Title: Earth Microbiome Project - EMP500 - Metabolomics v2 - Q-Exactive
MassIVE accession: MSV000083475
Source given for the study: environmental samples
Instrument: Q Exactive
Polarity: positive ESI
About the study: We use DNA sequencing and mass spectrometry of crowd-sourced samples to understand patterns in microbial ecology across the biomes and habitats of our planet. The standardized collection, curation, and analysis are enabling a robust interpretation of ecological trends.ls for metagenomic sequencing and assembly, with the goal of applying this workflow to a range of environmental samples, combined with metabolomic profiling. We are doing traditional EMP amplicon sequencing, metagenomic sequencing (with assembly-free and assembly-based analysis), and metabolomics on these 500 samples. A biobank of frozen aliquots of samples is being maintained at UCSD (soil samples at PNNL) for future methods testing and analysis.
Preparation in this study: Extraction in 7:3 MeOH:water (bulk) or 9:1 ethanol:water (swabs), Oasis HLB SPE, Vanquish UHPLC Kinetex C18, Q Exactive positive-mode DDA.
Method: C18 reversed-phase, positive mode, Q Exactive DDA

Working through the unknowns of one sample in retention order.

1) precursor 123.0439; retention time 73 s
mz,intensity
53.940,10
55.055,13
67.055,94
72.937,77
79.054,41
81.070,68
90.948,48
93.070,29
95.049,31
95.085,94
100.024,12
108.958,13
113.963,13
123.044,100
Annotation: Likely formula C7H6O2 ([M+H]+, ion C7H7O2+).

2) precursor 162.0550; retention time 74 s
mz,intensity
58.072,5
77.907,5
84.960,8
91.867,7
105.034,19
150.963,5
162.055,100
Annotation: Tentative composition C9H8NO2+.

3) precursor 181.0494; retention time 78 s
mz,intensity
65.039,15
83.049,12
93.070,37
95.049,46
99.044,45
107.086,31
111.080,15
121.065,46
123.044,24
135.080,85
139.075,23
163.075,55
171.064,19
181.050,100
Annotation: Composition C9H9O4+; not identified further.

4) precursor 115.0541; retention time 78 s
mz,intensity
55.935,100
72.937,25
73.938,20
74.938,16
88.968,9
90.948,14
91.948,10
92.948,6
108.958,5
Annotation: Likely inorganic or metal-containing ion.

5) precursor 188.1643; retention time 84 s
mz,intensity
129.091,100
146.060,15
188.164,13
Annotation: Likely formula C10H22NO2 ([M]+, ion C10H22NO2+).
Structure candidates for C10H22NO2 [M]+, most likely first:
  trimethyl(2-pentanoyloxyethyl)azanium, CCCCC(=O)OCC[N+](C)(C)C 0.19
  trimethyl-[2-(3-methylbutanoyloxy)ethyl]azanium, CC(C)CC(=O)OCC[N+](C)(C)C 0.16
  none of these 0.65
Peak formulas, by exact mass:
  129.091 C7H13O2+
  188.164 C10H22NO2+ (precursor)

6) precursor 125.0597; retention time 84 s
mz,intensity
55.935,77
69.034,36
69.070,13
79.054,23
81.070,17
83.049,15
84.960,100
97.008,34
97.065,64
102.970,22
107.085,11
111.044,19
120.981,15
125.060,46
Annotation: Composition C7H9O2+; not identified further. Some main peaks are unassigned, so the spectrum may be mixed.

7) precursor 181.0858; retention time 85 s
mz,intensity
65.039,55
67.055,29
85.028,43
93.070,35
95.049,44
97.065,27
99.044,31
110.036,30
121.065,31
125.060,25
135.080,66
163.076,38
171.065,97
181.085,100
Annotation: Composition C10H13O3+; not identified further.
Peak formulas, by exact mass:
  65.039 C5H5+
  67.055 C5H7+
  85.028 C4H5O2+
  93.070 C7H9+
  95.049 C6H7O+
  97.065 C6H9O+
  99.044 C5H7O2+
  110.036 C6H6O2+•
  121.065 C8H9O+
  125.060 C7H9O2+
  135.080 C9H11O+
  163.076 C10H11O2+
  181.085 C10H13O3+ (precursor)

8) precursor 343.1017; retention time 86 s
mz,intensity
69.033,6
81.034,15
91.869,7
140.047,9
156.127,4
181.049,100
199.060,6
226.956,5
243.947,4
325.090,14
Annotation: Tentatively COc1cc(C(=O)OCC2OC(O)C(O)C(O)C2O)cc(OC)c1O or a related isomer (C15H20O10, [M+H-H2O]+).
Structure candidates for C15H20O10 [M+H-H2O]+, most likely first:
  COc1cc(C(=O)OCC2OC(O)C(O)C(O)C2O)cc(OC)c1O 0.34
  Benzoic acid + 1O, 2MeO, O-Hex, COc1cc(C(=O)OC2OC(CO)C(O)C(O)C2O)cc(OC)c1O 0.05
  none of these 0.61
Peak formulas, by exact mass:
  69.033 C4H5O+
  81.034 C5H5O+
  181.049 C9H9O4+
  199.060 C9H11O5+

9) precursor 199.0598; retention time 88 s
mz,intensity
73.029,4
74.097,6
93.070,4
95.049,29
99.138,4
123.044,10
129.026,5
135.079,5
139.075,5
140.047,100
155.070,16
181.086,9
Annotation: [M+H]+ of C9H10O5; probably Syringic acid, COc1cc(C(=O)O)cc(OC)c1O or a near isomer.
Structure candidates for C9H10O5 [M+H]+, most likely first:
  Syringic acid, COc1cc(C(=O)O)cc(OC)c1O 0.40
  none of these 0.60
Peak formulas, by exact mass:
  73.029 C3H5O2+
  93.070 C7H9+
  95.049 C6H7O+
  123.044 C7H7O2+
  140.047 C7H8O3+•
  155.070 C8H11O3+

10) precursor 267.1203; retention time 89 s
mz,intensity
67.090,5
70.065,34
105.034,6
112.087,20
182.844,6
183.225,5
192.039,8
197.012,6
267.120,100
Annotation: Ranked ion formulas (unconfirmed): C10H15N6O3+, score 0.12. Low-mass fragments fit 112.087 C5H10N3+, 70.065 C4H8N+. Commonly read as 70.065 (proline immonium), though other structures fit.

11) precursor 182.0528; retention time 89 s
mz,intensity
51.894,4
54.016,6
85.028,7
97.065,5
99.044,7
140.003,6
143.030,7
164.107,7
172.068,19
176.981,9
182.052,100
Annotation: Tentative composition C9H9O4+. The selected precursor is its M+1 isotope peak.

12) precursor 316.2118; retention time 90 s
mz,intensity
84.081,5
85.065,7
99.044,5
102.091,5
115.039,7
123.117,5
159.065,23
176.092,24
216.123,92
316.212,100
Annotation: [M+H]+ of C16H29NO5; best candidate, uncertain: COC(=O)CCC(=O)OCCN1C(C)(C)CC(O)CC1(C)C.
Structure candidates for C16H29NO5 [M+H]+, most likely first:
  COC(=O)CCC(=O)OCCN1C(C)(C)CC(O)CC1(C)C 0.66
  C=C(CC(=O)OC)OOCCN1C(C)(C)CC(O)CC1(C)C 0.06
  COC(=O)CCC(=O)OCCN1C(C)(C)CCC(O)C1(C)C 0.03
  none of these 0.25
Peak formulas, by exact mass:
  84.081 C5H10N+
  85.065 C5H9O+
  99.044 C5H7O2+
  102.091 C5H12NO+
  115.039 C5H7O3+
  123.117 C9H15+
  159.065 C7H11O4+
  176.092 C7H14NO4+
  216.123 C10H18NO4+
  316.212 C16H30NO5+ (precursor)

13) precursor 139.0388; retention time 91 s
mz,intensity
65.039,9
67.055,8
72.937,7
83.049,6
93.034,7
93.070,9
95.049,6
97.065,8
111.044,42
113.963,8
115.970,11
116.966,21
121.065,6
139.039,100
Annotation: Likely formula C7H6O3 ([M+H]+, ion C7H7O3+).
Structure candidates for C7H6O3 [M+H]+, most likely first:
  3,4-Dihydroxybenzaldehyde, O=Cc1ccc(O)c(O)c1 0.38
  2,5-Dihydroxybenzaldehyde, O=Cc1cc(O)ccc1O 0.11
  2,3-Dihydroxybenzaldehyde, O=Cc1cccc(O)c1O 0.10
  3,5-Dihydroxybenzaldehyde, O=Cc1cc(O)cc(O)c1 0.04
  none of these 0.37
Peak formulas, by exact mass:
  65.039 C5H5+
  67.055 C5H7+
  83.049 C5H7O+
  93.034 C6H5O+
  95.049 C6H7O+
  111.044 C6H7O2+
  139.039 C7H7O3+ (precursor)

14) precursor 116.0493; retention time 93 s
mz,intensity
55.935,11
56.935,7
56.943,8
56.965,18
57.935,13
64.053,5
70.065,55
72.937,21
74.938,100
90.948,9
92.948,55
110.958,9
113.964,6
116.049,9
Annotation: Tentative composition C8H6N+. Another ion of the same compound would help confirm this. Some main peaks are unassigned, so the spectrum may be mixed.

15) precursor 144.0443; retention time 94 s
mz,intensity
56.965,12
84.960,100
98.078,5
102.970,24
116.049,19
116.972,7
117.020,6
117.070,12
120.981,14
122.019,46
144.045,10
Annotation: Composition C9H6NO+; not identified further.

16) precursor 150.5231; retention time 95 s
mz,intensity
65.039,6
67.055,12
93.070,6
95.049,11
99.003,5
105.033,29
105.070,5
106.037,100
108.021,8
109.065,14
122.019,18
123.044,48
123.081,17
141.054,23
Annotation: Unassigned.

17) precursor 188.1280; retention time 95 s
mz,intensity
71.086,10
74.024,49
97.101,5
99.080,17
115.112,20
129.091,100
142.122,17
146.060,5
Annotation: [M+H]+ of C9H17NO3; best candidate, uncertain: 2-amino-4-oxononanoic acid, CCCCCC(=O)CC(N)C(=O)O. Class: Carboxylic acids and derivatives.
Structure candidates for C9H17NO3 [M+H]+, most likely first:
  2-amino-4-oxononanoic acid, CCCCCC(=O)CC(N)C(=O)O 0.67
  none of these 0.33
Peak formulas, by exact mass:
  71.086 C5H11+
  74.024 C2H4NO2+
  97.101 C7H13+
  99.080 C6H11O+
  115.112 C7H15O+
  129.091 C7H13O2+
  142.122 C8H16NO+

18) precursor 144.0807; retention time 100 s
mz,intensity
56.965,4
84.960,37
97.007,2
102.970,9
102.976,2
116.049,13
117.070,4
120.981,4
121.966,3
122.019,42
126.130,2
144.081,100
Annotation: Composition C10H10N+; not identified further. This scan alone may not settle the call.

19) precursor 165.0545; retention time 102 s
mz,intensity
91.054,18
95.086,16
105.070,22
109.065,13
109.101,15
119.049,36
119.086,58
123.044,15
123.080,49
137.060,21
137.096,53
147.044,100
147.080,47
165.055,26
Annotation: Tentative composition C9H9O3+.

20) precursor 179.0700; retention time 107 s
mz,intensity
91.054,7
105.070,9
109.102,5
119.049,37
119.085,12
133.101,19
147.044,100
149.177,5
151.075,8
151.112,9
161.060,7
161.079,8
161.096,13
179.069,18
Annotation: Tentatively Methyl 4-hydroxycinnamate, COC(=O)C=Cc1ccc(O)cc1 or a related isomer (C10H10O3, [M+H]+).
Structure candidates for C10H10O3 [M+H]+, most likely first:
  Methyl 4-hydroxycinnamate, COC(=O)C=Cc1ccc(O)cc1 0.39
  Coniferyl aldehyde, COc1cc(C=CC=O)ccc1O 0.07
  none of these 0.54
Peak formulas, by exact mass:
  91.054 C7H7+
  105.070 C8H9+
  119.049 C8H7O+
  147.044 C9H7O2+
  151.075 C9H11O2+
  161.060 C10H9O2+
  179.069 C10H11O3+ (precursor)

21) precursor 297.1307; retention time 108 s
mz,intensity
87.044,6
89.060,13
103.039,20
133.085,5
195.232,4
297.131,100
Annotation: Tentative composition C13H22NaO6+. This scan alone may not settle the call.
Peak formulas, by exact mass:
  87.044 C4H7O2+
  89.060 C4H9O2+
  103.039 C4H7O3+
  133.085 C6H13O3+
  297.131 C13H22NaO6+ (precursor)

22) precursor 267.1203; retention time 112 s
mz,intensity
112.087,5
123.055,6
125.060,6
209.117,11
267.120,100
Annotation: Tentative composition C12H20NaO5+. Another ion of the same compound would help confirm this.
Peak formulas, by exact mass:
  125.060 C7H9O2+
  209.117 C12H17O3+
  267.120 C12H20NaO5+ (precursor)

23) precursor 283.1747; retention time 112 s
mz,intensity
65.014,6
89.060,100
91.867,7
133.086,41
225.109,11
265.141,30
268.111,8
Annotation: [M+H]+ of C12H26O7; best candidate, uncertain: Hexaethylene glycol, OCCOCCOCCOCCOCCOCCO.
Structure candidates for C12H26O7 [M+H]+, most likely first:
  Hexaethylene glycol, OCCOCCOCCOCCOCCOCCO 0.62
  none of these 0.38
Peak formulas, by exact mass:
  89.060 C4H9O2+
  133.086 C6H13O3+

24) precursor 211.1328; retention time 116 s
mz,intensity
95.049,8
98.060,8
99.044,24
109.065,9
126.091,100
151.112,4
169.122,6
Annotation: Likely formula C12H18O3 ([M+H]+, ion C12H19O3+).

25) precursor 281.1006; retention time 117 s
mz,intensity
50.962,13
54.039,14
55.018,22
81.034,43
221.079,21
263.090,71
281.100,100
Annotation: Ranked ion formulas (unconfirmed): C13H14N4NaO2+, score 0.21. Neutral losses: H2O to 263.090, C2H4O2 to 221.079. Low-mass fragments fit 81.034 C5H5O+, 55.018 C3H3O+.

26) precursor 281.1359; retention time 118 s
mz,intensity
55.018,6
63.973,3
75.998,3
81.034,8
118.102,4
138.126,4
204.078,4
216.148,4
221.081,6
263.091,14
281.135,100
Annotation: Tentative composition C13H22NaO5+. Another ion of the same compound would help confirm this.

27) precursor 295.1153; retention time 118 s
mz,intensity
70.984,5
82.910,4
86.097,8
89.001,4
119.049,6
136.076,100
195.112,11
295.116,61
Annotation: Likely formula C11H14N6O4 ([M+H]+, ion C11H15N6O4+). This scan alone may not settle the call.
Peak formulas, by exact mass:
  86.097 C5H12N+
  136.076 C8H10NO+
  295.116 C11H15N6O4+ (precursor)

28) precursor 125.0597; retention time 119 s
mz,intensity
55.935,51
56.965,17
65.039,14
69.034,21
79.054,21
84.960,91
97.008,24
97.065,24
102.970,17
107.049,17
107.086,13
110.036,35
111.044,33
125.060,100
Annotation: Composition C7H9O2+; not identified further. Possibly formed in the source.

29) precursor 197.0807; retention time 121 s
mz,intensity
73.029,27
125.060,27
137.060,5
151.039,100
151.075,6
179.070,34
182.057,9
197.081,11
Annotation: [M+H]+ of C10H12O4; best candidate, uncertain: beta-Hydroxypropiovanillone, COc1cc(C(=O)CCO)ccc1O.
Structure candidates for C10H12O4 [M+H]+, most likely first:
  beta-Hydroxypropiovanillone, COc1cc(C(=O)CCO)ccc1O 0.57
  3-hydroxy-1-(3-hydroxy-4-methoxyphenyl)propan-1-one, COc1ccc(C(=O)CCO)cc1O 0.03
  none of these 0.40
Peak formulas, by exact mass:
  73.029 C3H5O2+
  125.060 C7H9O2+
  137.060 C8H9O2+
  151.039 C8H7O3+
  151.075 C9H11O2+
  179.070 C10H11O3+
  197.081 C10H13O4+ (precursor)
